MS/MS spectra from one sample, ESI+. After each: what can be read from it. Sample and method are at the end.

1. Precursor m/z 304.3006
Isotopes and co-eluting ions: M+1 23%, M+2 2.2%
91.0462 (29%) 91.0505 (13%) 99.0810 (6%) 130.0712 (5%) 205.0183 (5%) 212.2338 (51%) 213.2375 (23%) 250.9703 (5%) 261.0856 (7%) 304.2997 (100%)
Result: Composition C21H38N+; not identified further. A better scan would help confirm this. Some main peaks are unassigned, so the spectrum may be mixed. RT 2.1 min. CE 15.

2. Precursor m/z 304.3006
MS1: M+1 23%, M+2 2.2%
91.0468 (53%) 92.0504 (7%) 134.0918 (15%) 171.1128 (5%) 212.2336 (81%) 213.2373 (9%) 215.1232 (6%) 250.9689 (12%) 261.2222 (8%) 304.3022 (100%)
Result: Composition C21H38N+; not identified further. A better scan would help confirm this. RT 2.1 min. CE 15.

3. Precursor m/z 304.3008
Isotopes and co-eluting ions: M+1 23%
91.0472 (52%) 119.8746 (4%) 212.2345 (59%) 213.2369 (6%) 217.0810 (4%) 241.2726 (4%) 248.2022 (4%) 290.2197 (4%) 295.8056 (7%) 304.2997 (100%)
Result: Composition C21H38N+; not identified further. A better scan would help confirm this. RT 2.2 min. CE 15.

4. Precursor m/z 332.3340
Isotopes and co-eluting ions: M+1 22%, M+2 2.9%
65.0319 (1%) 89.9239 (1%) 91.0472 (27%) 144.1187 (1%) 160.1801 (1%) 240.2665 (57%)(C16H34N+ (loss of C7H8)) 241.2615 (1%) 241.2697 (7%) 316.9121 (1%) 332.3329 (100%)(C23H42N+ (precursor))
Result: [M]+ of C23H42N; probably Benzyl-dimethyl-tetradecylammonium, CCCCCCCCCCCCCC[N+](C)(C)Cc1ccccc1 or a near isomer. Likely class: Benzene and substituted derivatives. A better scan would help confirm this. RT 2.1 min. CE 15.
Structure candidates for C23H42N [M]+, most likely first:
Benzyl-dimethyl-tetradecylammonium, CCCCCCCCCCCCCC[N+](C)(C)Cc1ccccc1 83%
not listed 17%

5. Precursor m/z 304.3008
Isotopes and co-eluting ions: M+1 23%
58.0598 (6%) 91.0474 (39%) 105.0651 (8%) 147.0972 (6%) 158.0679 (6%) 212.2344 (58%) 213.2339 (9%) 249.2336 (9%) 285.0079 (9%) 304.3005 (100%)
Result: Composition C21H38N+; not identified further. A better scan would help confirm this. RT 2.2 min. CE 15.

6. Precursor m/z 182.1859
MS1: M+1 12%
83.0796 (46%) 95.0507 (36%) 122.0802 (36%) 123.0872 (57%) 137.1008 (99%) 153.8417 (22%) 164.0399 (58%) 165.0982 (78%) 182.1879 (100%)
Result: Unknown. RT 2.2 min. CE 15.

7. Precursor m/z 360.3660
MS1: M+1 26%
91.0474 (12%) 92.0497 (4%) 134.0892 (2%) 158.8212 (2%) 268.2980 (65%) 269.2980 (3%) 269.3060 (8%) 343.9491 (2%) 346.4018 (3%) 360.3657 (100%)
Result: Candidate ion formulas, none certain: C25H46N+ (score 0.15, explains 38%). RT 2.2 min. CE 15.

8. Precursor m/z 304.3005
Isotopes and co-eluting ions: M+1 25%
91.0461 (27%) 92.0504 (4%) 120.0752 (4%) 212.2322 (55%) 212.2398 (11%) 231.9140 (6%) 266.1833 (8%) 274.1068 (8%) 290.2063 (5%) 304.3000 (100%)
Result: Composition C21H38N+; not identified further. A better scan would help confirm this. RT 2.2 min. CE 15.

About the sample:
Mass spectrometer: Waters SYNAPT G2-S
